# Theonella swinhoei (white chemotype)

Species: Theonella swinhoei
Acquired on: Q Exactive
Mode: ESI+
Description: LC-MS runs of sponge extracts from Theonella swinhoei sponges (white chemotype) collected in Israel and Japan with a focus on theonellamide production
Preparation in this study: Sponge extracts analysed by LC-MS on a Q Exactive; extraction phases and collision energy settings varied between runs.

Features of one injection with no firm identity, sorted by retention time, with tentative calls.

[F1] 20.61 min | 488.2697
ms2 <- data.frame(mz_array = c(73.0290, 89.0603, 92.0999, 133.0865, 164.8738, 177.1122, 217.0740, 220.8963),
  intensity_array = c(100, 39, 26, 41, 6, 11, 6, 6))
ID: Low-mass fragments fit 133.0865 C6H13O3+, 89.0603 C4H9O2+, 73.0290 C3H5O2+. Often a marker: 133.0865 (polyethylene glycol unit), 89.0603 (polyethylene glycol unit); isomers are possible. Formula: undetermined. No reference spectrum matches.

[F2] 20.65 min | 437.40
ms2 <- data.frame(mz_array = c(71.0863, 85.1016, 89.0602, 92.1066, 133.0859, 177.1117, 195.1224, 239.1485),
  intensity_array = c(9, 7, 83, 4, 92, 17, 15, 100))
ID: Low-mass fragments fit 89.0602 C4H9O2+, 85.1016 C6H13+, 71.0863 C5H11+. Often a marker: 89.0602 (polyethylene glycol unit); isomers are possible. Formula: undetermined. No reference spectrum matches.

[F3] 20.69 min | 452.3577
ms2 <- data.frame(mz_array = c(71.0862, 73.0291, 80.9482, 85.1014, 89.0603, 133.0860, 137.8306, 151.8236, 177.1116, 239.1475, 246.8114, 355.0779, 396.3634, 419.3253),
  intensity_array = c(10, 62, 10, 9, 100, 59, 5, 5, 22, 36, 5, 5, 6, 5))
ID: Low-mass fragments fit 89.0603 C4H9O2+, 85.1014 C6H13+, 73.0291 C3H5O2+, 71.0862 C5H11+. Often a marker: 89.0603 (polyethylene glycol unit); isomers are possible. Formula: undetermined. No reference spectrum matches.

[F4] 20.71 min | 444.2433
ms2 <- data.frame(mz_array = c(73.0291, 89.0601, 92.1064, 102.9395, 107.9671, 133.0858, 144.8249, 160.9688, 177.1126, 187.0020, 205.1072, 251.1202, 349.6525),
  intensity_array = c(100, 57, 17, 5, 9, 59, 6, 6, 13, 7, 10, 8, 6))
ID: Low-mass fragments fit 89.0601 C4H9O2+, 73.0291 C3H5O2+. Often a marker: 89.0601 (polyethylene glycol unit); isomers are possible. Formula: undetermined. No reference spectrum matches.

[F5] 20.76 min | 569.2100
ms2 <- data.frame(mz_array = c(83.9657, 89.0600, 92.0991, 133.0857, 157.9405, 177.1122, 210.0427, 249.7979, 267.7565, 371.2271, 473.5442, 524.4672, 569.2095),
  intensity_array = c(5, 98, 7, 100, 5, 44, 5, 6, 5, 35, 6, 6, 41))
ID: Low-mass fragments fit 89.0600 C4H9O2+. Often a marker: 89.0600 (polyethylene glycol unit); isomers are possible. Formula: undetermined. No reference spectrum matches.

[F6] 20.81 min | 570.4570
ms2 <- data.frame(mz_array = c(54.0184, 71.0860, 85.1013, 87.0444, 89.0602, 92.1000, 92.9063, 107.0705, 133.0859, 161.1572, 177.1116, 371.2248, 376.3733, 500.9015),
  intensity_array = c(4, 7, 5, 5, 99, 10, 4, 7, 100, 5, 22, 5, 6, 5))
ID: Low-mass fragments fit 107.0705 C4H11O3+, 89.0602 C4H9O2+, 87.0444 C4H7O2+, 85.1013 C6H13+, 71.0860 C5H11+. Often a marker: 89.0602 (polyethylene glycol unit); isomers are possible. Formula: undetermined. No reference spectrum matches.

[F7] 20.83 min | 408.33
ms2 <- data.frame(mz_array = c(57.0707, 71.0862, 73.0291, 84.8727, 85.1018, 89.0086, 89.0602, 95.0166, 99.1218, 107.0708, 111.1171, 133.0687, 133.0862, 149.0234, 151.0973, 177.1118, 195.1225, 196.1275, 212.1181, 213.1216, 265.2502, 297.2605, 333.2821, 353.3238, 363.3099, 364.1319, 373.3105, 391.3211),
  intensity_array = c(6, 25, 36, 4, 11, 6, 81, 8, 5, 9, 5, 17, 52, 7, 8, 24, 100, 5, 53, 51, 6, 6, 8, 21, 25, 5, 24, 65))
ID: Low-mass fragments fit 133.0862 C6H13O3+, 111.1171 C8H15+, 107.0708 C4H11O3+, 89.0602 C4H9O2+, 85.1018 C6H13+, 73.0291 C3H5O2+, 71.0862 C5H11+, 57.0707 C4H9+. Often a marker: 133.0862 (polyethylene glycol unit), 89.0602 (polyethylene glycol unit); isomers are possible. Formula: undetermined. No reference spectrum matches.

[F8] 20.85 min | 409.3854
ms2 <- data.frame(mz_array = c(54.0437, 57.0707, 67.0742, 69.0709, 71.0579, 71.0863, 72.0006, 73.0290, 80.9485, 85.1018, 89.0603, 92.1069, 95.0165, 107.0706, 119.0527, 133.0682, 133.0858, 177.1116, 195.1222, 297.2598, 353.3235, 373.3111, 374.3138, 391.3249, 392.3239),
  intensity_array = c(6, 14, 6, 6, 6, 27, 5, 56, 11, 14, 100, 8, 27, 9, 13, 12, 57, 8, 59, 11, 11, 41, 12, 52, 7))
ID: Low-mass fragments fit 107.0706 C4H11O3+, 89.0603 C4H9O2+, 85.1018 C6H13+, 73.0290 C3H5O2+, 71.0863 C5H11+, 57.0707 C4H9+. Often a marker: 89.0603 (polyethylene glycol unit); isomers are possible. Formula: undetermined. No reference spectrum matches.

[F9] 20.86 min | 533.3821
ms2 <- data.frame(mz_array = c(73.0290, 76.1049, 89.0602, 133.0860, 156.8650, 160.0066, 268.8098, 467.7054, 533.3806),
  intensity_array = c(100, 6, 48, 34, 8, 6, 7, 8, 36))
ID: Low-mass fragments fit 89.0602 C4H9O2+, 73.0290 C3H5O2+. Often a marker: 89.0602 (polyethylene glycol unit); isomers are possible. Formula: undetermined. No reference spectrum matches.

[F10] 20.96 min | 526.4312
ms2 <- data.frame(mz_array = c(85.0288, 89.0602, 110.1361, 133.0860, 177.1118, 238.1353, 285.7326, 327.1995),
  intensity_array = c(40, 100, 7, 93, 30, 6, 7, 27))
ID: Low-mass fragments fit 89.0602 C4H9O2+, 85.0288 C4H5O2+. Often a marker: 89.0602 (polyethylene glycol unit); isomers are possible. Formula: undetermined. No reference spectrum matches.

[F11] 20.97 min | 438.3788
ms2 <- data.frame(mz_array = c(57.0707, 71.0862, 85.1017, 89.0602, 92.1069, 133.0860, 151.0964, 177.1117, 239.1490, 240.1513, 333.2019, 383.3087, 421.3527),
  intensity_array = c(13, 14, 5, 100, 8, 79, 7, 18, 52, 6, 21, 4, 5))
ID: Low-mass fragments fit 89.0602 C4H9O2+, 71.0862 C5H11+, 57.0707 C4H9+. Often a marker: 89.0602 (polyethylene glycol unit); isomers are possible. Formula: undetermined. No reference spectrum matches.

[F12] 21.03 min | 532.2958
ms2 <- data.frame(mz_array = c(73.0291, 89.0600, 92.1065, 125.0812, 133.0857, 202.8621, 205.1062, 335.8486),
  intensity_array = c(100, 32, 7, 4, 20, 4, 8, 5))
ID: Low-mass fragments fit 89.0600 C4H9O2+, 73.0291 C3H5O2+. Often a marker: 89.0600 (polyethylene glycol unit); isomers are possible. Formula: undetermined. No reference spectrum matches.

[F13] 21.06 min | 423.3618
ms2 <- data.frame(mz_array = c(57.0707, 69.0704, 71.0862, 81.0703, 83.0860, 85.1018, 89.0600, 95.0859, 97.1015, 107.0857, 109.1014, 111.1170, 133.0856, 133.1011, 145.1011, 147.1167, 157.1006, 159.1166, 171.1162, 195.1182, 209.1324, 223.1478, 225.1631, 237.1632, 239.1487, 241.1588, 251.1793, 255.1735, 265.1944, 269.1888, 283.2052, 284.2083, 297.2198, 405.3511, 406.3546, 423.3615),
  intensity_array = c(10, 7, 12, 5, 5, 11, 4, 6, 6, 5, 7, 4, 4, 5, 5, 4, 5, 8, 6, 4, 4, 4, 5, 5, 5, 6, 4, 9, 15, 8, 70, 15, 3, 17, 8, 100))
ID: Low-mass fragments fit 147.1167 C11H15+, 145.1011 C11H13+, 133.1011 C10H13+, 111.1170 C8H15+, 109.1014 C8H13+, 107.0857 C8H11+, 97.1015 C7H13+, 95.0859 C7H11+, 89.0600 C4H9O2+, 85.1018 C6H13+, 83.0860 C6H11+, 81.0703 C6H9+, 71.0862 C5H11+, 69.0704 C5H9+, 57.0707 C4H9+. Formula: undetermined. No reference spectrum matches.

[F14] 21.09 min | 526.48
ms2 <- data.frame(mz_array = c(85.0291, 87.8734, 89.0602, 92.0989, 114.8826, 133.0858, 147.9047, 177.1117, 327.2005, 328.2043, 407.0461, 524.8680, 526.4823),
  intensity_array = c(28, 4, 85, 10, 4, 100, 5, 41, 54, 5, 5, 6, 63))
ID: Low-mass fragments fit 89.0602 C4H9O2+, 85.0291 C4H5O2+. Often a marker: 89.0602 (polyethylene glycol unit); isomers are possible. Formula: undetermined. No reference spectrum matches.

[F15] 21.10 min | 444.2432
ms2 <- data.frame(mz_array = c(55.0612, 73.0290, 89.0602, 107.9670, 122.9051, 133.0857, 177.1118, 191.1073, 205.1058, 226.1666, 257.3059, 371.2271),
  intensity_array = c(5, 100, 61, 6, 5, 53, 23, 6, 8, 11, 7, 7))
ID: Low-mass fragments fit 89.0602 C4H9O2+, 73.0290 C3H5O2+. Often a marker: 89.0602 (polyethylene glycol unit); isomers are possible. Formula: undetermined. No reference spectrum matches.

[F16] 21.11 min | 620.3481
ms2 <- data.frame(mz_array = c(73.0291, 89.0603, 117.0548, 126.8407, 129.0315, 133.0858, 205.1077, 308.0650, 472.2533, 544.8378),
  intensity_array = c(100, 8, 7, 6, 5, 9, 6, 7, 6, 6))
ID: Low-mass fragments fit 117.0548 C5H9O3+, 89.0603 C4H9O2+, 73.0291 C3H5O2+. Formula: undetermined. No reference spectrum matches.
